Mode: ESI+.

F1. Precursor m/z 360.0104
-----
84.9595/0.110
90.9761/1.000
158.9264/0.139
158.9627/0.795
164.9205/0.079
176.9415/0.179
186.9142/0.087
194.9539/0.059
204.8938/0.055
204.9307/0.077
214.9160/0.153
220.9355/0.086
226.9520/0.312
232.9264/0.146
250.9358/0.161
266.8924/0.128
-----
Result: Likely inorganic or metal-containing ion. Estimated probability 0.80. Observed at 0.2 min.

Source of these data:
Species: Homo sapiens
MS platform: maXis
Study design: Human plasma from a cohort with HIV, AIDS and depression, plus healthy participants, was profiled to test a low-biomass untargeted metabolomics protocol. Groups are defined by health status, and extraction blanks are included.
Extract: ethanol-water (9:1)
Material: blood plasma
Method: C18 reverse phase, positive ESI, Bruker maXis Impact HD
Clinical group: AIDS
Title: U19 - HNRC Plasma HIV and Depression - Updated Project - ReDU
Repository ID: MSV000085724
